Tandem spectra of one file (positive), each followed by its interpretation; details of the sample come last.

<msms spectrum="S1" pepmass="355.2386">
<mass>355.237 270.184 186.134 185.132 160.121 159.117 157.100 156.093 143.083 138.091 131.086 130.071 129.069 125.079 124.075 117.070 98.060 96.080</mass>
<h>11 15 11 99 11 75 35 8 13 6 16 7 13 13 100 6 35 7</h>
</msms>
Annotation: Assigned ions: 185.132 C14H17+, 124.075 C7H10NO+. Best ion formula, uncertain: C22H31N2O2+. Elutes at 5.1 min.

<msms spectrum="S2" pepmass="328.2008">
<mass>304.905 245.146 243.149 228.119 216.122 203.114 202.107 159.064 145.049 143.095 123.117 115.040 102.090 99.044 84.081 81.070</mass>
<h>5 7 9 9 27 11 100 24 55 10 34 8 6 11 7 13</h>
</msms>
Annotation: Low-mass fragments fit 123.117 C9H15+, 84.081 C5H10N+, 81.070 C6H9+. Formula: undetermined. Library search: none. Elutes at 3.3 min.

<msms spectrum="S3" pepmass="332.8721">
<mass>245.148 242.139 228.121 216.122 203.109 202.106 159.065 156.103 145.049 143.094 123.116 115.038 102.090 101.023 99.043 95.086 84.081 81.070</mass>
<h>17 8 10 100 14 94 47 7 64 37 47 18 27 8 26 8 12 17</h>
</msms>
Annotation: Low-mass fragments fit 123.116 C9H15+, 115.038 C5H7O3+, 81.070 C6H9+. Formula: undetermined. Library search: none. Elutes at 3.4 min.

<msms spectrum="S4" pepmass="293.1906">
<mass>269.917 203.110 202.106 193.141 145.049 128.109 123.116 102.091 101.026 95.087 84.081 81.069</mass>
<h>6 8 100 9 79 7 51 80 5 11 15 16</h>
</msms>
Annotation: Low-mass fragments fit 123.116 C9H15+, 102.091 C5H12NO+, 81.069 C6H9+. Formula: undetermined. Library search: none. Elutes at 2.6 min.

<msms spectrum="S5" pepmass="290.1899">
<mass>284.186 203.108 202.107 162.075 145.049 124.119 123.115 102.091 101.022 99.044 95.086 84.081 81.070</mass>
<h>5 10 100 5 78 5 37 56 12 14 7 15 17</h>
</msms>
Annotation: Low-mass fragments fit 102.091 C5H12NO+, 84.081 C5H10N+, 81.070 C6H9+. Formula: undetermined. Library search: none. Elutes at 2.9 min.

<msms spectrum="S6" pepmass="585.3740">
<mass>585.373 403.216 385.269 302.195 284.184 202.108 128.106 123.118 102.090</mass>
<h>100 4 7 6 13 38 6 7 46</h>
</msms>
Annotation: Best ion formula, uncertain: C30H53N2O9+. A better scan would help confirm this. Elutes at 2.7 min.

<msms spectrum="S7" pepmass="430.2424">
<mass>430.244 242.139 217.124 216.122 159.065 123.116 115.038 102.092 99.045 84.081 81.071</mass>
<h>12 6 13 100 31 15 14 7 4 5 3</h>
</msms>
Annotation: Fragment formulas: 242.139 C12H20NO4+, 216.122 C10H18NO4+, 159.065 C7H11O4+, 123.116 C9H15+, 115.038 C5H7O3+, 102.092 C5H12NO+. [M+H]+ of C21H35NO8, probably COC(=O)CCC(=O)OCCN1C(C)(C)CC(OC(=O)CCC(=O)OC)CC1(C)C. Class: Carboxylic acids and derivatives. Elutes at 3.4 min.
Chance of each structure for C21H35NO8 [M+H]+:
- COC(=O)CCC(=O)OCCN1C(C)(C)CC(OC(=O)CCC(=O)OC)CC1(C)C, p=0.78
- something else, p=0.22

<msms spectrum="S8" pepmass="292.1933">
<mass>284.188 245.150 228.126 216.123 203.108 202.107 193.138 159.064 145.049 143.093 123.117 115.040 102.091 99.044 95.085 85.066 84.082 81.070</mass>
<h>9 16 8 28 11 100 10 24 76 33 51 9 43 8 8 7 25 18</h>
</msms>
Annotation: Low-mass fragments fit 81.070 C6H9+. Formula: undetermined. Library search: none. Elutes at 3.1 min.

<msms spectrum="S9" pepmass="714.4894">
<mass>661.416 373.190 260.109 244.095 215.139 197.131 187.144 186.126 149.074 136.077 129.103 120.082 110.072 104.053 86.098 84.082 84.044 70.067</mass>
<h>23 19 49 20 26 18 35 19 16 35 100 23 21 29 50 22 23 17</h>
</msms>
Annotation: Low-mass fragments fit 84.044 C4H6NO+. Formula: undetermined. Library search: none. Elutes at 4.0 min.

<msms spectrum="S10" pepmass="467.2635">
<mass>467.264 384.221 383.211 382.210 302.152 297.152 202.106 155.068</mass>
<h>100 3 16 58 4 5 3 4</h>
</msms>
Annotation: Best ion formula, uncertain: C24H36N4NaO4+. Elutes at 3.3 min.
Chance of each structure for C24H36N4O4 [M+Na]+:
- CCCNC(=O)N(C)CC1Oc2ncc(C3=CCCC3)cc2C(=O)N(C(C)CO)CC1C, p=0.07
- CC(C)NC(=O)N1CCC(CC(=O)O)C(CCN2CC3CC(C2)c2cccc(=O)n2C3)C1, p=0.04
- something else, p=0.89

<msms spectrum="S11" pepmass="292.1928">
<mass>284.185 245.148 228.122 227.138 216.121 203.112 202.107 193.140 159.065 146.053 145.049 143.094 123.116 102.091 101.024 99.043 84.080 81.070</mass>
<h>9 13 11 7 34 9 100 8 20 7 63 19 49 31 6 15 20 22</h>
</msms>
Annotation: Low-mass fragments fit 101.024 C4H5O3+, 84.080 C5H10N+, 81.070 C6H9+. Formula: undetermined. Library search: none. Elutes at 3.2 min.

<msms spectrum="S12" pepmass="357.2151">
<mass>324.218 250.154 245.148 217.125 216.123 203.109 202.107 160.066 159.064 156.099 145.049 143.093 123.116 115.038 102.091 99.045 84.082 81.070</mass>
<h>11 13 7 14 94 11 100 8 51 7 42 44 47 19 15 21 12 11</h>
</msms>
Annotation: Reads as magnesium adduct ion (MgC17H34N2O2Cl+). Elutes at 3.5 min.

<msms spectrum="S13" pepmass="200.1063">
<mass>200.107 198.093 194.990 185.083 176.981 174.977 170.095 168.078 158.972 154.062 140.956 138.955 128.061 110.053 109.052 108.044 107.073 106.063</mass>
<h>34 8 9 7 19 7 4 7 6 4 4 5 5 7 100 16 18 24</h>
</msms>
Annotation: Ion C13H14NO+, likely [M+H]+ of C13H13NO; structure open. Class: Benzene and substituted derivatives. A better scan would help confirm this. Elutes at 5.0 min.
Chance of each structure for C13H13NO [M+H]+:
- 4-(2-methylanilino)phenol, Cc1ccccc1Nc1ccc(O)cc1, p=0.19
- something else, p=0.81

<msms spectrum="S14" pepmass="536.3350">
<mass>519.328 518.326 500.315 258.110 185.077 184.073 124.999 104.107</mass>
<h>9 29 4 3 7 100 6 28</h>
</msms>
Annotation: Peaks explained: 124.999 C2H6O4P+, 104.107 C5H14NO+. Ion C26H51NO8P+, likely [M+H]+ of C26H50NO8P; structure open. Class: Glycerophospholipids. Elutes at 5.2 min.

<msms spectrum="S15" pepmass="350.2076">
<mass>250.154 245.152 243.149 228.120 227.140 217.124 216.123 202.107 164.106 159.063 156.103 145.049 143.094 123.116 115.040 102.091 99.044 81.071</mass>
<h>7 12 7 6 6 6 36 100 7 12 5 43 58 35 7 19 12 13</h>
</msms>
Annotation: Ion C18H28N3O4+, likely [M+H]+ of C18H27N3O4; structure open. A better scan would help confirm this. Elutes at 3.1 min.
Chance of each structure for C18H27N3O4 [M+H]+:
- Leu-Ala-Phe, CC(C)CC(N)C(=O)NC(C)C(=O)NC(Cc1ccccc1)C(=O)O, p=0.06
- Phe-Ala-Ile, CCC(C)C(NC(=O)C(C)NC(=O)C(N)Cc1ccccc1)C(=O)O, p=0.06
- Phe-Ile-Ala, CCC(C)C(NC(=O)C(N)Cc1ccccc1)C(=O)NC(C)C(=O)O, p=0.04
- Ala-Phe-Leu, CC(C)CC(NC(=O)C(Cc1ccccc1)NC(=O)C(C)N)C(=O)O, p=0.04
- Phe-Leu-Ala, CC(C)CC(NC(=O)C(N)Cc1ccccc1)C(=O)NC(C)C(=O)O, p=0.04
- something else, p=0.76

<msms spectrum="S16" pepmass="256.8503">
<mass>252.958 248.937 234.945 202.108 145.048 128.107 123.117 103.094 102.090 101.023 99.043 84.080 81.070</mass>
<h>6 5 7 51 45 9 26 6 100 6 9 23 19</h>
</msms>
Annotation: Formula: undetermined. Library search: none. Elutes at 2.8 min.

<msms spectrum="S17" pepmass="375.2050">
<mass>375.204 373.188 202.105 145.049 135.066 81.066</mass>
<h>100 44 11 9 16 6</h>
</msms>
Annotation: Best ion formula, uncertain: C24H27N2O2+. A better scan would help confirm this. Elutes at 4.7 min.

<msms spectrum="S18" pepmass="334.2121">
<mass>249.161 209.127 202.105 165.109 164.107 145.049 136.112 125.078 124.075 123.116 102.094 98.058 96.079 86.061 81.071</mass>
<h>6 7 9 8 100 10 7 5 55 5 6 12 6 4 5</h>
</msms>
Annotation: Fragment formulas: 164.107 C10H14NO+, 124.075 C7H10NO+. Ion C18H28N3O3+, likely [M+H]+ of C18H27N3O3; structure open. Elutes at 3.0 min.
Chance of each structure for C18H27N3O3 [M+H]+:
- O=C1CCCN1C=CCC(CCN1CCCC1=O)N1CCCC1=O (in silico), p=0.07
- O=C1CCCN1C1CC(N2CCCC2=O)CC(N2CCCC2=O)C1 (in silico), p=0.03
- something else, p=0.90

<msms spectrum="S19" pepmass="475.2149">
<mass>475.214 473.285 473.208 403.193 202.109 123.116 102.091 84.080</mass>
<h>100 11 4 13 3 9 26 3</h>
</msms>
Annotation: Low-mass fragments fit 123.116 C9H15+, 102.091 C5H12NO+, 84.080 C5H10N+. Formula: undetermined. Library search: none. Elutes at 3.8 min.

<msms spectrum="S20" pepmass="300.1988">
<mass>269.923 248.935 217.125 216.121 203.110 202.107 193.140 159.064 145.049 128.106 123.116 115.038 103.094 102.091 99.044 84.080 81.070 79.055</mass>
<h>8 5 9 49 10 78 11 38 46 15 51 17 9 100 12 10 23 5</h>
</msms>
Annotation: Reads as magnesium adduct ion (MgC12H31NO4Na+). Elutes at 2.9 min.

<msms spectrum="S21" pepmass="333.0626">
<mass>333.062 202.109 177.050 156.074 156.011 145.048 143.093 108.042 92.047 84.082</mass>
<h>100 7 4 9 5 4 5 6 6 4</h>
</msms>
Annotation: Ion C12H14N4NaO4S+, likely [M+Na]+ of C12H14N4O4S; structure open. A better scan would help confirm this. Elutes at 3.9 min.
Chance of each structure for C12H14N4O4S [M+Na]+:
- Sulfadoxine, COc1ncnc(NS(=O)(=O)c2ccc(N)cc2)c1OC, p=0.30
- Sulfadimethoxine, COc1cc(NS(=O)(=O)c2ccc(N)cc2)nc(OC)n1, p=0.07
- something else, p=0.63

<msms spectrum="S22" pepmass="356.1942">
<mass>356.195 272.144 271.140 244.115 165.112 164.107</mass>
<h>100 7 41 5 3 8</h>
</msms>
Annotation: Ion C18H27N3NaO3+, likely [M+Na]+ of C18H27N3O3; structure open. Another ion of the same compound would help confirm this. Elutes at 3.0 min.

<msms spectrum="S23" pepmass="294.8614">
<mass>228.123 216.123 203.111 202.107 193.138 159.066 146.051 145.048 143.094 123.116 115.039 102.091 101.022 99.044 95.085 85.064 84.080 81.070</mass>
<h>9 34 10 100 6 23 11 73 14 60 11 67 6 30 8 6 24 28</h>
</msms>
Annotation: Low-mass fragments fit 84.080 C5H10N+, 81.070 C6H9+. Formula: undetermined. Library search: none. Elutes at 3.1 min.

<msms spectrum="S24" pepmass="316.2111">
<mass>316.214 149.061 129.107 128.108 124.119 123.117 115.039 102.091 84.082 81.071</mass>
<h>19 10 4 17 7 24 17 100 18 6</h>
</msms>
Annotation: Assigned ions: 128.108 C7H14NO+, 123.117 C9H15+, 115.039 C5H7O3+, 102.091 C5H12NO+, 84.082 C5H10N+. Ion C16H30NO5+, likely [M+H]+ of C16H29NO5; structure open. Class: Fatty Acyls. Elutes at 2.2 min.
Chance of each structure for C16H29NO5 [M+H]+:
- COC(=O)CCC(=O)OCCN1C(C)(C)CC(O)CC1(C)C, p=0.11
- CC1(C)CC(OC(=O)CCCC(=O)O)CC(C)(C)N1CCO (in silico), p=0.03
- COC(=O)CCC(=O)OC1CC(C)(C)N(CCO)C(C)(C)C1 (in silico), p=0.03
- something else, p=0.83

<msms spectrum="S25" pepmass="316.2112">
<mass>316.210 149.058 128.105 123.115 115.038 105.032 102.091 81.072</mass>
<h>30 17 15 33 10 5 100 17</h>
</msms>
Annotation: Ion C16H30NO5+, likely [M+H]+ of C16H29NO5; structure open. A better scan would help confirm this. Elutes at 2.1 min.
Chance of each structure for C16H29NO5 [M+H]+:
- COC(=O)CCC(=O)OCCN1C(C)(C)CC(O)CC1(C)C, p=0.09
- CC1(C)CC(OC(=O)CCCC(=O)O)CC(C)(C)N1CCO (in silico), p=0.03
- something else, p=0.88

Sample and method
Source: Mus musculus
MS platform: impact
Preparation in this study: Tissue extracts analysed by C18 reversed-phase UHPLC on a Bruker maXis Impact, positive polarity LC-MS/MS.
Material: uterus
Method: C18 RP-UHPLC positive maXis Impact
